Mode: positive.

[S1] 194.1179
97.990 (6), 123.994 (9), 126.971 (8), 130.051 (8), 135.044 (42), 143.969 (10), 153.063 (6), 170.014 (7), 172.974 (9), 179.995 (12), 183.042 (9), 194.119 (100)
Ion formula C11H16NO2+; adduct and structure open. This scan alone may not settle the call. RT 550 s.

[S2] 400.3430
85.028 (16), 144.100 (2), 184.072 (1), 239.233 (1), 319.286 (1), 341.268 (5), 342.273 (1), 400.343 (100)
Ion formula C23H46NO4+; adduct and structure open. This scan alone may not settle the call. RT 533 s.
Assigned peaks: m/z 400.343 C23H46NO4+ precursor; m/z 319.286 C18H39O4+ (C5H7N lost); m/z 85.028 C4H5O2+

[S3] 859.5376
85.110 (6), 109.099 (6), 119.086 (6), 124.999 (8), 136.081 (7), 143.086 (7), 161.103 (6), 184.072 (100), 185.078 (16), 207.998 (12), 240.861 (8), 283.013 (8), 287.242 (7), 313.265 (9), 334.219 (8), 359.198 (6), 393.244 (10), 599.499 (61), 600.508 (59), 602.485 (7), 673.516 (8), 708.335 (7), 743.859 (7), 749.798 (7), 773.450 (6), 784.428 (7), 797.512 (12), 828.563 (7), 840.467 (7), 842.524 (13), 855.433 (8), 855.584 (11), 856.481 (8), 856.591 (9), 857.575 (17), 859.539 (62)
No annotation. RT 551 s.

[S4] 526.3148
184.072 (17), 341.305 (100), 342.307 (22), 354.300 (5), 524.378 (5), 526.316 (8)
Ion formula C24H49NO9P+; adduct and structure open. RT 544 s.

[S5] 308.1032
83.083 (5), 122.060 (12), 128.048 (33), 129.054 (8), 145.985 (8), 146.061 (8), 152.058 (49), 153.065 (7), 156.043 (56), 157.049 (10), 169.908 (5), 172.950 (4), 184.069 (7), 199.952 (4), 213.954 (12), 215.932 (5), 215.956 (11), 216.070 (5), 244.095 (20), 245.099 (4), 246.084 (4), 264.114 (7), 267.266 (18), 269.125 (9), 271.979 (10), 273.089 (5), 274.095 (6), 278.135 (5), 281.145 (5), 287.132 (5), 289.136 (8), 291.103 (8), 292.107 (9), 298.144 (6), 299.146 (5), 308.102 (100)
Losses from the precursor: CO2 to 264.114. RT 552 s.

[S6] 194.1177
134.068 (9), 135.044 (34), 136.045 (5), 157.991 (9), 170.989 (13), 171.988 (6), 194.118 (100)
Ion formula C11H16NO2+; adduct and structure open. RT 549 s.

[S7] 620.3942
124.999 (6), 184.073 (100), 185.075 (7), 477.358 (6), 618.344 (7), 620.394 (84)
Tentative composition C31H59NO9P+. RT 549 s.
Assigned peaks: m/z 620.394 C31H59NO9P+ precursor; m/z 477.358 C29H49O5+; m/z 184.073 C5H15NO4P+

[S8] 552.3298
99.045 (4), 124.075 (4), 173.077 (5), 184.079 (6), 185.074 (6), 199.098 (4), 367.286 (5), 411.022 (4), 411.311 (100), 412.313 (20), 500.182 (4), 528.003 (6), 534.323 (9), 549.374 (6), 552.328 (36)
Tentative composition C26H51NO9P+. Class: Glycerophospholipids. RT 536 s.
Assigned peaks: m/z 552.328 C26H51NO9P+ precursor; m/z 411.311 C24H43O5+; m/z 367.286 C22H39O4+; m/z 199.098 C10H15O4+; m/z 99.045 C5H7O2+

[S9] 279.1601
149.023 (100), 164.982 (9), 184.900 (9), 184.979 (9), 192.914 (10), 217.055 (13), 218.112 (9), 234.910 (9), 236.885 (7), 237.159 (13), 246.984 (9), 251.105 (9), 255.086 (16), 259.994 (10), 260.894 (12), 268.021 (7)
Ion formula C16H23O4+; adduct and structure open. This scan alone may not settle the call. RT 541 s.

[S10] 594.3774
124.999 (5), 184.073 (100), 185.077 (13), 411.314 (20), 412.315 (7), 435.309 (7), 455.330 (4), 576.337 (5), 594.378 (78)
A weak lead: PC 21:1;O, C29H56NO9P, [M+H]+. RT 534 s.
Assigned peaks: m/z 594.378 C29H57NO9P+ precursor; m/z 455.330 C26H48O4P+; m/z 411.314 C27H41NO2+•; m/z 184.073 C5H15NO4P+

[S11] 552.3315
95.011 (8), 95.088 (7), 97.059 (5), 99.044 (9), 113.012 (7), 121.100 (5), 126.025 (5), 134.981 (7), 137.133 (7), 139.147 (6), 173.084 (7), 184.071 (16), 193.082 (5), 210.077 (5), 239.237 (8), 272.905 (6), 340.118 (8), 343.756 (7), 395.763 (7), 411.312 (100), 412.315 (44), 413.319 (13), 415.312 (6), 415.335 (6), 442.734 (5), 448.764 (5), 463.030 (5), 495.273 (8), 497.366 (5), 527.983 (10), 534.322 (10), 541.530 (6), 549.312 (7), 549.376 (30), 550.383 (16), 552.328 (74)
Losses from the precursor: H2O to 534.322. RT 534 s.

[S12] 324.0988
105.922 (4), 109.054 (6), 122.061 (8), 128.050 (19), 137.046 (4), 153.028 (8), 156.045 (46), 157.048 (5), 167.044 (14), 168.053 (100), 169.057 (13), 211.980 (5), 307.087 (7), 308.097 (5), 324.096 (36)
Likely formula C17H13N3O4 ([M+H]+, ion C17H14N3O4+). This scan alone may not settle the call. RT 536 s.
Structure candidates for C17H13N3O4 [M+H]+, most likely first: 8% 1-[(3-methoxy-5-nitrophenyl)diazenyl]naphthalen-2-ol, COc1cc(N=Nc2c(O)ccc3ccccc23)cc([N+](=O)[O-])c1; 5% 1-[(4-methoxy-2-nitrophenyl)diazenyl]naphthalen-2-ol, COc1ccc(N=Nc2c(O)ccc3ccccc23)c([N+](=O)[O-])c1; 4% Cc1cc(N=Nc2c(O)ccc3ccccc23)c(O)c([N+](=O)[O-])c1; 83% none of these
Assigned peaks: m/z 324.096 C17H14N3O4+ precursor; m/z 168.053 C7H8N2O3+•; m/z 156.045 C10H6NO+; m/z 128.050 C9H6N+

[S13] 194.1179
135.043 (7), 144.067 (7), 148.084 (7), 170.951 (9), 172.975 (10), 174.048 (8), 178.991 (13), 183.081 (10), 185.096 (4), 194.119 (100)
Tentative composition C11H16NO2+. This scan alone may not settle the call. RT 535 s.

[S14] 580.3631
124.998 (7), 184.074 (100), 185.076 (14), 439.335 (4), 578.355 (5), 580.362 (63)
A weak lead: PC 20:1;O, C28H54NO9P, [M+H]+. This scan alone may not settle the call. RT 533 s.
Assigned peaks: m/z 439.335 C26H48O3P+; m/z 184.074 C5H15NO4P+

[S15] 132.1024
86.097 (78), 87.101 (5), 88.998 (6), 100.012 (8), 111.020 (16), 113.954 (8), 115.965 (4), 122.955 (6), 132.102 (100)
Likely formula C6H13NO2 ([M+H]+, ion C6H14NO2+). This scan alone may not settle the call. RT 547 s.
Structure candidates for C6H13NO2 [M+H]+, most likely first: 45% Leucine, CC(C)CC(N)C(=O)O; 6% Isoleucine, CCC(C)C(N)C(=O)O; 49% none of these
Assigned peaks: m/z 132.102 C6H14NO2+ precursor; m/z 86.097 C5H12N+ (CH2O2 lost)

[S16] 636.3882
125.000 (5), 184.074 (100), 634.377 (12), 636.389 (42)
Tentative composition C31H59NO10P+. RT 534 s.
Assigned peaks: m/z 636.389 C31H59NO10P+ precursor; m/z 184.074 C5H15NO4P+; m/z 125.000 C2H6O4P+

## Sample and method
Source: Mus musculus
MS platform: Bruker impact HD (Q-TOF)
Study design: Maternal and fetal metabolites of pregnant mice at embryonic day 16.5 were profiled by LC-MS.
Time: embryonic day 16.5
Title: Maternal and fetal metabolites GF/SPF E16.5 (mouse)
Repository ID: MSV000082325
